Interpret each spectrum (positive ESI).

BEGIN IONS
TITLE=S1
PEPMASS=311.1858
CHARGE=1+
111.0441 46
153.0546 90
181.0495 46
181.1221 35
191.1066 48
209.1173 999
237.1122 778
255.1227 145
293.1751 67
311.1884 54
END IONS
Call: Ion C17H27O5+, likely [M+H]+ of C17H26O5; structure open. Estimated probability 0.83. Retention 9.3 min.
Fragment ions: 111.0441: C6H7O2+; 153.0546: C8H9O3+; 181.0495: C9H9O4+; 191.1066: C12H15O2+; 209.1173: C12H17O3+; 237.1122: C13H17O4+ loss of C4H10O; 255.1227: C13H19O5+ loss of C4H8; 293.1751: C17H25O4+ loss of H2O; 311.1884: C17H27O5+ precursor

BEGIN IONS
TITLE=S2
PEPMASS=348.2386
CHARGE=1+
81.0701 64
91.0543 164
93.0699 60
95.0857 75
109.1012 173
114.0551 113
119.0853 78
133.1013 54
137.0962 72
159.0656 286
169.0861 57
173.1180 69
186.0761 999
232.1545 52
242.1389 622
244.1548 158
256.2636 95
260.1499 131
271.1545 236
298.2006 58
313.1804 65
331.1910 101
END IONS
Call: Tentative composition C17H34NO6+. Estimated probability 0.84. Retention 8.8 min.
Fragment ions: 81.0701: C6H9+; 91.0543: C7H7+; 93.0699: C7H9+; 95.0857: C7H11+; 109.1012: C8H13+; 114.0551: C5H8NO2+; 119.0853: C9H11+; 133.1013: C10H13+; 137.0962: C9H13O+; 159.0656: C7H11O4+; 169.0861: C9H13O3+; 173.1180: C9H17O3+; 186.0761: C8H12NO4+; 232.1545: C11H22NO4+; 244.1548: C12H22NO4+; 260.1499: C12H22NO5+ loss of C5H12O; 271.1545: C14H23O5+ loss of C3H11NO; 298.2006: C16H28NO4+ loss of CH6O2

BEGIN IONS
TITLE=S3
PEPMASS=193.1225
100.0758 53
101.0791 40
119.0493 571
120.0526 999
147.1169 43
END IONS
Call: Composition C12H17O2+; not identified further. Retention 8.8 min.

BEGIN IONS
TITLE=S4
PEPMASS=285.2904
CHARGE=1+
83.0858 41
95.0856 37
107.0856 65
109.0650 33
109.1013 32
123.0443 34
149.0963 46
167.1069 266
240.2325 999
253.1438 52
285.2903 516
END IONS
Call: Likely N-[3-(Dimethylamino)propyl]dodecanamide, CCCCCCCCCCCC(=O)NCCCN(C)C or a close isomer (C17H36N2O, [M+H]+). Estimated probability 0.72. Retention 8.7 min.
Possible structures for C17H36N2O [M+H]+ (probability): N-[3-(Dimethylamino)propyl]dodecanamide, CCCCCCCCCCCC(=O)NCCCN(C)C, p=72%; not listed, p=28%
Fragment ions: 83.0858: C6H11+; 107.0856: C8H11+; 240.2325: C15H30NO+ loss of C2H7N; 285.2903: C17H37N2O+ precursor

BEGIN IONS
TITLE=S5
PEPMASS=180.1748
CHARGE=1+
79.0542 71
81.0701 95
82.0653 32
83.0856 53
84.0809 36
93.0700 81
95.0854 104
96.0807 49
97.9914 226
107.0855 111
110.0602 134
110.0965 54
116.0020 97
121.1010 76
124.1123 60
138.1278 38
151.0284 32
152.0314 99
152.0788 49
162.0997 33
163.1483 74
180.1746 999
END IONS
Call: Composition C12H22N+; not identified further. Possibly formed in the source. Estimated probability 0.99. Retention 9.2 min.
Fragment ions: 79.0542: C6H7+; 81.0701: C6H9+ loss of C6H13N; 82.0653: C5H8N+ loss of C7H14; 83.0856: C6H11+ loss of C6H11N; 84.0809: C5H10N+ loss of C7H12; 93.0700: C7H9+ loss of C5H13N; 95.0854: C7H11+ loss of C5H11N; 96.0807: C6H10N+ loss of C6H12; 107.0855: C8H11+ loss of C4H11N; 110.0965: C7H12N+ loss of C5H10; 121.1010: C9H13+ loss of C3H9N; 124.1123: C8H14N+ loss of C4H8; 138.1278: C9H16N+ loss of C3H6; 163.1483: C12H19+ loss of NH3; 180.1746: C12H22N+ precursor

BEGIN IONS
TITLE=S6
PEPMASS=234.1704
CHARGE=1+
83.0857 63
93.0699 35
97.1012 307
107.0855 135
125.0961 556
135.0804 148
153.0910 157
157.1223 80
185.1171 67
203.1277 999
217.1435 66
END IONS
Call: [M+NH4]+ of C11H20O4; best candidate, uncertain: Dimethyl azelate, COC(=O)CCCCCCCC(=O)OC. Estimated probability 0.52. Retention 9.3 min.
Possible structures for C11H20O4 [M+NH4]+ (probability): Dimethyl azelate, COC(=O)CCCCCCCC(=O)OC, p=52%; 10-Methoxy-10-oxodecanoic acid, COC(=O)CCCCCCCCC(=O)O, p=6%; not listed, p=42%
Fragment ions: 83.0857: C6H11+; 97.1012: C7H13+; 107.0855: C8H11+; 125.0961: C8H13O+; 135.0804: C9H11O+ loss of C2H13NO3; 153.0910: C9H13O2+ loss of C2H11NO2; 157.1223: C9H17O2+ loss of C2H7NO2; 185.1171: C10H17O3+ loss of CH7NO; 203.1277: C10H19O4+ loss of CH5N; 217.1435: C11H21O4+ loss of NH3

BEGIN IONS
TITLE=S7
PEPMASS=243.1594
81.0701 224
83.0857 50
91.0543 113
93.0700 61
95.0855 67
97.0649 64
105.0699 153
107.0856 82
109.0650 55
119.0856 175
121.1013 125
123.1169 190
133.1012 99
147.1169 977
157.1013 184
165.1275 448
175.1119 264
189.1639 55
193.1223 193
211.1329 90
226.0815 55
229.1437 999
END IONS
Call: Tentatively the lipid FA 12:2;O2 methyl ester (C13H22O4, [M+H]+). Estimated probability 0.55. Retention 9.0 min.
Fragment ions: 81.0701: C6H9+; 83.0857: C6H11+; 91.0543: C7H7+; 93.0700: C7H9+; 95.0855: C7H11+; 97.0649: C6H9O+; 105.0699: C8H9+; 107.0856: C8H11+; 109.0650: C7H9O+; 119.0856: C9H11+; 121.1013: C9H13+; 123.1169: C9H15+; 133.1012: C10H13+; 147.1169: C11H15+ loss of C2H8O4; 157.1013: C12H13+ loss of CH10O4; 165.1275: C11H17O+ loss of C2H6O3; 175.1119: C12H15O+ loss of CH8O3; 193.1223: C12H17O2+ loss of CH6O2; 211.1329: C12H19O3+ loss of CH4O; 229.1437: C12H21O4+ loss of CH2

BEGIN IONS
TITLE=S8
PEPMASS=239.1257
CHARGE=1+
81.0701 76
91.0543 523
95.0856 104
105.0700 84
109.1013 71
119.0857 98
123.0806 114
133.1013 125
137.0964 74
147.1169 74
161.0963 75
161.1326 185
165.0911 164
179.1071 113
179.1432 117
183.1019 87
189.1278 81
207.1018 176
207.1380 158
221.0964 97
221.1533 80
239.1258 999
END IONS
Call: Ion C11H20NaO4+, likely [M+Na]+ of C11H20O4; structure open. Estimated probability 0.80. Retention 9.3 min.
Fragment ions: 81.0701: C6H9+; 91.0543: C7H7+; 95.0856: C7H11+; 105.0700: C8H9+; 109.1013: C8H13+; 119.0857: C9H11+; 123.0806: C8H11O+; 133.1013: C10H13+; 137.0964: C9H13O+; 147.1169: C11H15+ loss of H5NaO4; 161.0963: C11H13O+ loss of H7NaO3; 165.0911: C10H13O2+ loss of CH7NaO2; 179.1071: C11H15O2+ loss of H5NaO2; 183.1019: C10H15O3+ loss of CH5NaO; 239.1258: C11H20NaO4+ precursor

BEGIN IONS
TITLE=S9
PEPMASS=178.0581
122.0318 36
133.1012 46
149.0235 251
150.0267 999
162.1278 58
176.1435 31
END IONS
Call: Precursor loses C2H4 to 150.0267. Retention 9.0 min.

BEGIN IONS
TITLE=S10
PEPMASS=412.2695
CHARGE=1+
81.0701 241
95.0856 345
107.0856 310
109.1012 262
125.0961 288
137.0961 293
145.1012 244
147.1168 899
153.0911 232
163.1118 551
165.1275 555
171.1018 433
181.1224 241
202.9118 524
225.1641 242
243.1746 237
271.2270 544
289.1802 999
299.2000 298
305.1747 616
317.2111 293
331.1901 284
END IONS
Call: Ion C22H38NO6+, likely [M+NH4]+ of C22H34O6; structure open. Estimated probability 0.99. Retention 9.1 min.
Fragment ions: 81.0701: C6H9+; 95.0856: C7H11+; 107.0856: C8H11+; 109.1012: C8H13+; 125.0961: C8H13O+; 137.0961: C9H13O+; 145.1012: C11H13+; 147.1168: C11H15+; 153.0911: C9H13O2+; 163.1118: C11H15O+; 165.1275: C11H17O+; 171.1018: C9H15O3+; 181.1224: C11H17O2+; 225.1641: C17H21+; 271.2270: C16H31O3+; 299.2000: C20H27O2+; 317.2111: C20H29O3+ loss of C2H9NO3; 331.1901: C20H27O4+ loss of C2H11NO2

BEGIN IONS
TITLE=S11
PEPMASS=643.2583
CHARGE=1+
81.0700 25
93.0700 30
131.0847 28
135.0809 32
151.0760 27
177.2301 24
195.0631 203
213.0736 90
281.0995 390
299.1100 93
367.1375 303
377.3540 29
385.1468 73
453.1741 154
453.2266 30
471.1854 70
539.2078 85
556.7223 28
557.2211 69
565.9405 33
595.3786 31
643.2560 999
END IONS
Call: Likely CC(O)CC(=O)OC(C)CC(=O)OC(C)CC(=O)OC(C)CC(=O)OC(C)CC(=O)OC(C)CC(=O)OC(C)CC(=O)O (C28H44O15, [M+Na]+). Estimated probability 0.78. Retention 8.9 min.
Possible structures for C28H44O15 [M+Na]+ (probability): CC(O)CC(=O)OC(C)CC(=O)OC(C)CC(=O)OC(C)CC(=O)OC(C)CC(=O)OC(C)CC(=O)OC(C)CC(=O)O, p=78%; not listed, p=22%
Fragment ions: 81.0700: C6H9+; 93.0700: C7H9+; 131.0847: C10H11+; 135.0809: C9H11O+; 151.0760: C9H11O2+; 195.0631: C8H12NaO4+; 213.0736: C8H14NaO5+; 281.0995: C12H18NaO6+; 299.1100: C12H20NaO7+; 367.1375: C16H24NaO8+; 385.1468: C16H26NaO9+; 453.1741: C20H30NaO10+; 453.2266: C27H33O6+; 471.1854: C22H31O11+; 557.2211: C24H38NaO13+ loss of C4H6O2; 643.2560: C28H44NaO15+ precursor

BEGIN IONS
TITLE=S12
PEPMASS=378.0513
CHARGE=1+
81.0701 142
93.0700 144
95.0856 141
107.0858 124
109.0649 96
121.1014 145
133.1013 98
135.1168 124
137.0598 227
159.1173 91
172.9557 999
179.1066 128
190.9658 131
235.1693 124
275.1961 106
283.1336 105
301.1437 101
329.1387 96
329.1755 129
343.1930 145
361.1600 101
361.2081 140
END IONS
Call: Fragments with one fitting formula: 159.1173 C12H15+, 137.0598 C8H9O2+, 135.1168 C10H15+, 133.1013 C10H13+, 121.1014 C9H13+, 109.0649 C7H9O+, 107.0858 C8H11+, 95.0856 C7H11+, 93.0700 C7H9+, 81.0701 C6H9+. Retention 8.9 min.

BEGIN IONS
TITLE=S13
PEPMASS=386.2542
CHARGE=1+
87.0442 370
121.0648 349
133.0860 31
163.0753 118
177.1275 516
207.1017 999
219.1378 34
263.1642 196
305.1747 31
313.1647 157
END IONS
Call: Likely Cc1cc(CCC(=O)OCCOCCOCCO)cc(C(C)(C)C)c1O (C20H32O6, [M+NH4]+). Likely class: Benzene and substituted derivatives. Estimated probability 0.79. Retention 8.8 min.
Possible structures for C20H32O6 [M+NH4]+ (probability): Cc1cc(CCC(=O)OCCOCCOCCO)cc(C(C)(C)C)c1O, p=79%; not listed, p=21%
Fragment ions: 87.0442: C4H7O2+; 121.0648: C8H9O+; 163.0753: C10H11O2+; 177.1275: C12H17O+ (*Cc1cc(C)c(O)c(C(C)(C)C)c1); 207.1017: C12H15O3+; 313.1647: C16H25O6+ (*c1cc(CCC(=O)OCCOCCOCCO)cc(C)c1O)

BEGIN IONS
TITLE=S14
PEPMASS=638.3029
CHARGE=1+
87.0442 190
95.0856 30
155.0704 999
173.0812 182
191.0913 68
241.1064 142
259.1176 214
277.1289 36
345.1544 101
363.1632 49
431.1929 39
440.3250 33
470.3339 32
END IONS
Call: Likely CC(O)CC(=O)OC(C)CC(=O)OC(C)CC(=O)OC(C)CC(=O)OC(C)CC(=O)OC(C)CC(=O)OC(C)CC(=O)O (C28H44O15, [M+NH4]+). Likely class: Carboxylic acids and derivatives. Estimated probability 0.74. Retention 8.9 min.
Possible structures for C28H44O15 [M+NH4]+ (probability): CC(O)CC(=O)OC(C)CC(=O)OC(C)CC(=O)OC(C)CC(=O)OC(C)CC(=O)OC(C)CC(=O)OC(C)CC(=O)O, p=74%; not listed, p=26%
Fragment ions: 87.0442: C4H7O2+; 155.0704: C8H11O3+; 173.0812: C8H13O4+; 191.0913: C8H15O5+; 241.1064: C12H17O5+; 259.1176: C12H19O6+; 345.1544: C16H25O8+

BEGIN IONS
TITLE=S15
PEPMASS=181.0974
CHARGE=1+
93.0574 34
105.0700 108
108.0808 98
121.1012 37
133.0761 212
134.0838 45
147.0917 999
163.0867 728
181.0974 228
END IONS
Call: Composition C9H13N2O2+; not identified further. Likely class: Benzene and substituted derivatives. Estimated probability 0.99. Retention 8.9 min.
Fragment ions: 105.0700: C8H9+ loss of CH4N2O2; 108.0808: C7H10N+ loss of C2H3NO2; 133.0761: C8H9N2+ loss of CH4O2; 163.0867: C9H11N2O+ loss of H2O; 181.0974: C9H13N2O2+ precursor

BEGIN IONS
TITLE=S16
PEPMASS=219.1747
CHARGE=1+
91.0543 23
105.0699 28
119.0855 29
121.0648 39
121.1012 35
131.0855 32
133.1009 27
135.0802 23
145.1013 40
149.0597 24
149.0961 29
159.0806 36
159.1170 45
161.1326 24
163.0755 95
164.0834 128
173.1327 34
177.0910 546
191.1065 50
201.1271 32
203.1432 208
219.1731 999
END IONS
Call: Composition C15H23O+; not identified further. Retention 8.7 min.

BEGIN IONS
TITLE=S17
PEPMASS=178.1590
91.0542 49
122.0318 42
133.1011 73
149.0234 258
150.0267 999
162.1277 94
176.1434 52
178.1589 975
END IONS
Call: Composition C12H20N+; not identified further. Some main peaks are unassigned, so the spectrum may be mixed. Retention 9.0 min.

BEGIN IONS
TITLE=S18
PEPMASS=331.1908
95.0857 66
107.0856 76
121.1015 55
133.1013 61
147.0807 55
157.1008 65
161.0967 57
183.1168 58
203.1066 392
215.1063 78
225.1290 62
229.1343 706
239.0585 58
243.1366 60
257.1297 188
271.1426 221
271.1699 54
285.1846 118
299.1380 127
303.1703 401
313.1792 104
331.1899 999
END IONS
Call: Tentative composition C20H27O4+. Retention 8.6 min.

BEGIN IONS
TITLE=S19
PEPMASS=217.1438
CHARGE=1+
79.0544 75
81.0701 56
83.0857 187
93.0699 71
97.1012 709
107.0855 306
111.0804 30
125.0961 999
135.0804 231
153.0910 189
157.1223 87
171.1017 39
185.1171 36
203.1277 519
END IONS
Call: Likely Dimethyl azelate, COC(=O)CCCCCCCC(=O)OC (C11H20O4, [M+H]+). Estimated probability 0.71. Retention 9.3 min.
Possible structures for C11H20O4 [M+H]+ (probability): Dimethyl azelate, COC(=O)CCCCCCCC(=O)OC, p=71%; 10-Methoxy-10-oxodecanoic acid, COC(=O)CCCCCCCCC(=O)O, p=4%; not listed, p=25%
Fragment ions: 79.0544: C6H7+; 81.0701: C6H9+; 83.0857: C6H11+; 93.0699: C7H9+; 97.1012: C7H13+; 107.0855: C8H11+; 125.0961: C8H13O+ loss of C3H8O3; 135.0804: C9H11O+ loss of C2H10O3; 153.0910: C9H13O2+ loss of C2H8O2; 157.1223: C9H17O2+ (*CCCCCCCC(=O)OC); 203.1277: C10H19O4+ loss of CH2

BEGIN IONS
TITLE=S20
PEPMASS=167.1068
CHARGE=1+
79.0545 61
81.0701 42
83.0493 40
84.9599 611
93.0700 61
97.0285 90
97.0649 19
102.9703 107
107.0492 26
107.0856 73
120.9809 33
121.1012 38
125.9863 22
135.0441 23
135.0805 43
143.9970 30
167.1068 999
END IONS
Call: Ion C10H15O2+, likely [M+H]+ of C10H14O2; structure open. Retention 8.7 min.

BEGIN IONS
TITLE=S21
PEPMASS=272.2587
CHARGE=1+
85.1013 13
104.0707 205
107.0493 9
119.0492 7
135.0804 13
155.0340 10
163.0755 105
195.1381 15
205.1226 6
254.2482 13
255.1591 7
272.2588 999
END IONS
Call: Ion C16H34NO2+, likely [M+H]+ of C16H33NO2; structure open. Estimated probability 0.79. Retention 9.1 min.
Possible structures for C16H33NO2 [M+H]+ (probability): 2-(Dodecyldimethylammonio)acetate, CCCCCCCCCCCC[N+](C)(C)CC(=O)[O-], p=27%; not listed, p=73%
Fragment ions: 85.1013: C6H13+; 104.0707: C4H10NO2+; 254.2482: C16H32NO+ loss of H2O; 272.2588: C16H34NO2+ precursor

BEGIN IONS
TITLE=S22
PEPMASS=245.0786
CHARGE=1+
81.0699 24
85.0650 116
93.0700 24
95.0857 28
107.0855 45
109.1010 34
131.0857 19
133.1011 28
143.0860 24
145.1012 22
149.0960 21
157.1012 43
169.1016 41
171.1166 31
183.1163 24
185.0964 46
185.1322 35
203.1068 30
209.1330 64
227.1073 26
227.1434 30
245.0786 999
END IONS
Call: Tentative composition C12H14NaO4+. This scan alone may not settle the call. Estimated probability 0.84. Retention 9.0 min.
Fragment ions: 81.0699: C6H9+; 85.0650: C5H9O+; 93.0700: C7H9+; 95.0857: C7H11+; 107.0855: C8H11+; 109.1010: C8H13+; 131.0857: C10H11+; 133.1011: C10H13+; 143.0860: C11H11+; 149.0960: C10H13O+ loss of C2HNaO3; 245.0786: C12H14NaO4+ precursor

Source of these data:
Source given for the study: environmental samples
Mass spectrometer: Q Exactive
Preparation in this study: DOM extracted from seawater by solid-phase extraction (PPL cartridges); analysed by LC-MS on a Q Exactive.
Extract: solid-phase extraction (PPL)
Setting: coral reef
Method: Q Exactive LC-MS
Material: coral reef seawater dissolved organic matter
Title: DOM - Curacao Coral Reef
Accession: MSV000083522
